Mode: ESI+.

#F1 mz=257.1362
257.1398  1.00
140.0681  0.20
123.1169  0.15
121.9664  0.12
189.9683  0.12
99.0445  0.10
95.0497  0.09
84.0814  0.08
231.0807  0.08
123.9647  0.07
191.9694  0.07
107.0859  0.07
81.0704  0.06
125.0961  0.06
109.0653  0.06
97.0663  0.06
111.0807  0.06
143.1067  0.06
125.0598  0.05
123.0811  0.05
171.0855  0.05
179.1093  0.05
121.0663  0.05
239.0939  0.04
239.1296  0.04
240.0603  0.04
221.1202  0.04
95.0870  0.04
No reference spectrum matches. Formula: undetermined. By mass alone: 143.1067 C8H15O2+, 107.0859 C8H11+, 81.0704 C6H9+. Observed at 55 s.

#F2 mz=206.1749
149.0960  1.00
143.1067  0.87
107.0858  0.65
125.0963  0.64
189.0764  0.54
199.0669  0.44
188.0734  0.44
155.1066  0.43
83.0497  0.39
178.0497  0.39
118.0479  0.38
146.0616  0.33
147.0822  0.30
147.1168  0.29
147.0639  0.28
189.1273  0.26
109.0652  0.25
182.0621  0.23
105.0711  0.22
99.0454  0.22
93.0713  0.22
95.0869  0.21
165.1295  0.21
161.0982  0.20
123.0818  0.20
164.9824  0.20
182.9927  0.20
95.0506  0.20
Likely formula C10H20O3 ([M+NH4]+, ion C10H24NO3+). Some main peaks are unassigned, so the spectrum may be mixed. Observed at 59 s.

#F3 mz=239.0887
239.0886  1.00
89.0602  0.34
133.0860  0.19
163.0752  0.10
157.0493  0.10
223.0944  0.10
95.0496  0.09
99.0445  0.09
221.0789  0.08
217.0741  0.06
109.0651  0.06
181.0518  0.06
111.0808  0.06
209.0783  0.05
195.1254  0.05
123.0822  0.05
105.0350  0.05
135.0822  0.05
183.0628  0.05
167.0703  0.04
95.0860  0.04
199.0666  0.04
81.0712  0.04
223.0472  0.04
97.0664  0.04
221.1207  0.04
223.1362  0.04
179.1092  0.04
Ion formula probably C10H16NaO5+. A better scan would help confirm this. Observed at 55 s.

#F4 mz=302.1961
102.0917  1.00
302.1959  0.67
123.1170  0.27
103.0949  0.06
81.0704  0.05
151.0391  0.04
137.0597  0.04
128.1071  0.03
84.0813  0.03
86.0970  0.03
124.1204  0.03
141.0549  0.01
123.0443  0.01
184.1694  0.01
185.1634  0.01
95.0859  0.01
Tentatively CC1(C)CC(OC(=O)CCC(=O)O)CC(C)(C)N1CCO (C15H27NO5, [M+H]+). Observed at 53 s.
Structure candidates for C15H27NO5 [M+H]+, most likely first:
- 0.66 CC1(C)CC(OC(=O)CCC(=O)O)CC(C)(C)N1CCO
- 0.05 CC1(C)CC(O)CC(C)(C)N1CCOC(=O)CCC(=O)O
- 0.04 CCON1C(C)(C)CC(OC(=O)CCC(=O)O)CC1(C)C
- 0.03 CC(O)N1C(C)(C)CC(OC(=O)CCC(=O)O)CC1(C)C
- 0.22 other

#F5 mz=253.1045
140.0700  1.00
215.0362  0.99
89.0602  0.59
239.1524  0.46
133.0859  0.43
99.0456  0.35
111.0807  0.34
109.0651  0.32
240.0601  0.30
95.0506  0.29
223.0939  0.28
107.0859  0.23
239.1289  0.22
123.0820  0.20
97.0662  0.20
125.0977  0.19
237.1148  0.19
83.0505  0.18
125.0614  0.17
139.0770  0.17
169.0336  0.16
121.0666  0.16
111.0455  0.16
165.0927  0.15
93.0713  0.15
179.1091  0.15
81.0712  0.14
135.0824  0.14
Ion formula probably C11H18NaO5+. A better scan would help confirm this. Some main peaks are unassigned, so the spectrum may be mixed. Observed at 60 s.

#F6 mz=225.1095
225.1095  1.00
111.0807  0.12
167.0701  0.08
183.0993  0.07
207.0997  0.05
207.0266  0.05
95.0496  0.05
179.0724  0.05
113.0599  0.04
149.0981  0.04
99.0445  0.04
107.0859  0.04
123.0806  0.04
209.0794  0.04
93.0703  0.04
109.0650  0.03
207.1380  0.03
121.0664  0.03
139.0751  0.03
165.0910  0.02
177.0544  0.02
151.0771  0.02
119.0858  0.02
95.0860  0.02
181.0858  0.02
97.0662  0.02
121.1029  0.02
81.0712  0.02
Ion formula probably C10H18NaO4+. A better scan would help confirm this. Observed at 59 s.

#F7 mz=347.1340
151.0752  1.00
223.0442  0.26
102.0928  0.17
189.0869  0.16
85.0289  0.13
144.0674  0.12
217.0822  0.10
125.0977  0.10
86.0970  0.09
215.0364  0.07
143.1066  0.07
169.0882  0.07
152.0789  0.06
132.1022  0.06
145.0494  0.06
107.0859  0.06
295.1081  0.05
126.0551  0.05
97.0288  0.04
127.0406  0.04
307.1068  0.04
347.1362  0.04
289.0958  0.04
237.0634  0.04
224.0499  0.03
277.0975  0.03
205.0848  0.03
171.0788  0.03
Ion formula probably C15H23O9+. Another ion of the same compound would help confirm this. Observed at 61 s.

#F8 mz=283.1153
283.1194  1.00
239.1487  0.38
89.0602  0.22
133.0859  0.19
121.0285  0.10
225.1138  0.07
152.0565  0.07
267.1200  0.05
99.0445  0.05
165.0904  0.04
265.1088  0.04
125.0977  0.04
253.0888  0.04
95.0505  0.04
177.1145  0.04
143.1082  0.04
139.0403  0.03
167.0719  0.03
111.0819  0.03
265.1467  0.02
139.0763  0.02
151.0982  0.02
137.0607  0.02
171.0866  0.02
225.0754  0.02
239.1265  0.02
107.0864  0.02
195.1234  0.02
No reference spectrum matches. Formula: undetermined. By mass alone: 151.0982 C7H11N4+, 99.0445 C5H7O2+, 89.0602 C4H9O2+. Commonly read as 89.0602 (polyethylene glycol unit), though other structures fit. Observed at 56 s.

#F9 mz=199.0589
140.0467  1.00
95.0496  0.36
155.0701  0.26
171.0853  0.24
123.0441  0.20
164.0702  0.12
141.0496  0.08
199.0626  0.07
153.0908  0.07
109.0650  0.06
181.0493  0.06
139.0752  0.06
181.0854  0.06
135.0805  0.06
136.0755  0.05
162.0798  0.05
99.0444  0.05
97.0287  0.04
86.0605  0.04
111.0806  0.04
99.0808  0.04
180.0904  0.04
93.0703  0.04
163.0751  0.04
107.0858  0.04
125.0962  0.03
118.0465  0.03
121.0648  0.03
Tentatively Syringic acid, COc1cc(C(=O)O)cc(OC)c1O or a related isomer (C9H10O5, [M+H]+). Likely class: Benzene and substituted derivatives. Observed at 60 s.
Structure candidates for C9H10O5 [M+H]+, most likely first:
- 0.27 Syringic acid, COc1cc(C(=O)O)cc(OC)c1O
- 0.16 3-Hydroxy-4,5-dimethoxybenzoic acid, COc1cc(C(=O)O)cc(O)c1OC
- 0.57 other

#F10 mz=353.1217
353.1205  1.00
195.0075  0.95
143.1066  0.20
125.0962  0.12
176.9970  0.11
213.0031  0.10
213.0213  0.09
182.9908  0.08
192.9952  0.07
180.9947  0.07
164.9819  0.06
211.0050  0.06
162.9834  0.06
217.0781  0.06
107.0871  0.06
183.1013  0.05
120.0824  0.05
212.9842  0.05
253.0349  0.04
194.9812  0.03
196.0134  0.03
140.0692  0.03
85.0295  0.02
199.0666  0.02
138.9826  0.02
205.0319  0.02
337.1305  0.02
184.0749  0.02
Ion formula probably C15H22NaO8+. A better scan would help confirm this. Observed at 56 s.

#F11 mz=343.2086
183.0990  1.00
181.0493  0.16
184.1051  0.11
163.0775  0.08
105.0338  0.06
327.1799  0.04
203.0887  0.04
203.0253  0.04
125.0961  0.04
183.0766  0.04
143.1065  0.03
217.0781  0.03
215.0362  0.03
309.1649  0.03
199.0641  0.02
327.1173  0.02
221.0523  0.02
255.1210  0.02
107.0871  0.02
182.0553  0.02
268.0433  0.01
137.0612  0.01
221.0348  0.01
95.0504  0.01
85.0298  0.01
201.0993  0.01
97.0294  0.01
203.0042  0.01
Ion formula probably C16H32NaO6+. Observed at 58 s.

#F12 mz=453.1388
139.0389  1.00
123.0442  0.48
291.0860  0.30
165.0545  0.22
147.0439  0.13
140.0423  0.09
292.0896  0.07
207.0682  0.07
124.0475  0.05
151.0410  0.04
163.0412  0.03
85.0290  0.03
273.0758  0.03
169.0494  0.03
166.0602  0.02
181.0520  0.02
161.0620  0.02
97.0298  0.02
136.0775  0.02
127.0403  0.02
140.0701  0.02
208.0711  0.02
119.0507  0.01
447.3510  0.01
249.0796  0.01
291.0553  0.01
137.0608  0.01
Tentatively Catechin 7-O-glucopyranoside, OCC1OC(Oc2cc(O)c3c(c2)OC(c2ccc(O)c(O)c2)C(O)C3)C(O)C(O)C1O or a related isomer (C21H24O11, [M+H]+). Likely class: Flavonoids. Observed at 62 s.
Structure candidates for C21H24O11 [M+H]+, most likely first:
- 0.50 Catechin 7-O-glucopyranoside, OCC1OC(Oc2cc(O)c3c(c2)OC(c2ccc(O)c(O)c2)C(O)C3)C(O)C(O)C1O
- 0.17 Catechin-5-O-glucoside, OCC1OC(Oc2cc(O)cc3c2CC(O)C(c2ccc(O)c(O)c2)O3)C(O)C(O)C1O
- 0.07 Catechin 4'-O-glucopyranoside, OCC1OC(Oc2ccc(C3Oc4cc(O)cc(O)c4CC3O)cc2O)C(O)C(O)C1O
- 0.05 Catechin 3'-glucoside, OCC1OC(Oc2cc(C3Oc4cc(O)cc(O)c4CC3O)ccc2O)C(O)C(O)C1O
- 0.21 other

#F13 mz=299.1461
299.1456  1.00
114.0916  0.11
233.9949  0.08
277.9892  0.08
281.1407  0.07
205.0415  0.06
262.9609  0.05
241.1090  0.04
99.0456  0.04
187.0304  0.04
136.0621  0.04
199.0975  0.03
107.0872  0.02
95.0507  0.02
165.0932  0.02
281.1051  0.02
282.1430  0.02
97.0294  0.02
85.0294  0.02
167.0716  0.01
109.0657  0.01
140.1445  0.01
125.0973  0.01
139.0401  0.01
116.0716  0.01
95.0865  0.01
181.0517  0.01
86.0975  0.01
Ion formula probably C13H24NaO6+. A better scan would help confirm this. Observed at 63 s.

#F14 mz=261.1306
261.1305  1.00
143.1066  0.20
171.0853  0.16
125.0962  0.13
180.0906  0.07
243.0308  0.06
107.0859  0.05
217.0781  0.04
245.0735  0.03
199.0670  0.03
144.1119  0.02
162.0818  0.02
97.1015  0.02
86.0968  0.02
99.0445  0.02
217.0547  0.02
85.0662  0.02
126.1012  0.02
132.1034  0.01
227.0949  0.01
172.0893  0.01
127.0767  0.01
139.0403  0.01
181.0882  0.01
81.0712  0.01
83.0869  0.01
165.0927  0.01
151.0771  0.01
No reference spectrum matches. Formula: undetermined. By mass alone: 107.0859 C8H11+, 97.1015 C7H13+. Observed at 55 s.

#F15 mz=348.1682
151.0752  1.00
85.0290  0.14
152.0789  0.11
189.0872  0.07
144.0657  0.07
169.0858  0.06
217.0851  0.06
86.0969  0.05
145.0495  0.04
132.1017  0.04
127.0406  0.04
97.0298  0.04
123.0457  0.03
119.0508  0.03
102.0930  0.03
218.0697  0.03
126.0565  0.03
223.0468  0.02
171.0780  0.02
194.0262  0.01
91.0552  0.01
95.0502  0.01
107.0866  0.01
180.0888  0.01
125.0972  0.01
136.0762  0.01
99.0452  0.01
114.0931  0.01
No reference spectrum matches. Formula: undetermined. By mass alone: 144.0657 C6H10NO3+, 86.0969 C5H12N+, 85.0290 C4H5O2+. Observed at 63 s.

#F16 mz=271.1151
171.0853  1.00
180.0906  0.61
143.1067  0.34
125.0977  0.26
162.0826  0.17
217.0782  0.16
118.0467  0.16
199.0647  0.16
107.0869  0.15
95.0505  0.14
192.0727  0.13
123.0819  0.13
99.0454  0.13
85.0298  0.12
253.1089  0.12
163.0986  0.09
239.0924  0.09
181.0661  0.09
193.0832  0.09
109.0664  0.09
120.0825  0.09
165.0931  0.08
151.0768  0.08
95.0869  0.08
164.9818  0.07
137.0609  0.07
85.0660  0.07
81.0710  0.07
Likely inorganic or metal-containing ion. A better scan would help confirm this. Observed at 59 s.

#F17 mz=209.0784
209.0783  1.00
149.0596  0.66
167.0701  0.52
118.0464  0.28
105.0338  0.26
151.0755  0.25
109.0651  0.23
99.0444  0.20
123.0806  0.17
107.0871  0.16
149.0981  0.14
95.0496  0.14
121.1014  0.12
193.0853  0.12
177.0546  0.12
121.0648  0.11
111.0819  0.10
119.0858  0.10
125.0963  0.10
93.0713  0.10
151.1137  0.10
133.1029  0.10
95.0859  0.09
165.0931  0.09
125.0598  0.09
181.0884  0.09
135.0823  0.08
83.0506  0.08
Likely formula C9H14O4 ([M+Na]+, ion C9H14NaO4+). Another ion of the same compound would help confirm this. Observed at 58 s.

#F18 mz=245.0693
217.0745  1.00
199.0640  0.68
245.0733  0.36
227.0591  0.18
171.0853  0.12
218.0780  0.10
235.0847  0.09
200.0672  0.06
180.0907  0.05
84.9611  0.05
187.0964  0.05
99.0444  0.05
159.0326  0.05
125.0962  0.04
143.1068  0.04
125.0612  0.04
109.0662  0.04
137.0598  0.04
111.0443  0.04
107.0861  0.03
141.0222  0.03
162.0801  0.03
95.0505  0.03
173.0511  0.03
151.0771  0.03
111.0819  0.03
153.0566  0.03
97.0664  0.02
Likely metal adduct ion. Observed at 61 s.

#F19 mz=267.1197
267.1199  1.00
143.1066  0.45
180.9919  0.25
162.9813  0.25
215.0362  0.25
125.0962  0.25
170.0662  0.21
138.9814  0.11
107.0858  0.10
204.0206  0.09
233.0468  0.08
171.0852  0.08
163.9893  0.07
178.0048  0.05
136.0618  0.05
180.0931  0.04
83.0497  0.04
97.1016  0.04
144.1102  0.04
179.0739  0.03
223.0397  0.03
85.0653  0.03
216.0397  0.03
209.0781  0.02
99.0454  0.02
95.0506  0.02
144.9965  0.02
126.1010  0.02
Likely formula C12H20O5 ([M+Na]+, ion C12H20NaO5+). Observed at 60 s.

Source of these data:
Source given for the study: drinking fountain
Mass spectrometer: Q Exactive
Preparation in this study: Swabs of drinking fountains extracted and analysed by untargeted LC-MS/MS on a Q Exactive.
Setting: public drinking fountain
Material: drinking fountain swab
Dataset: Wide MS Course Human Habitat Group 5
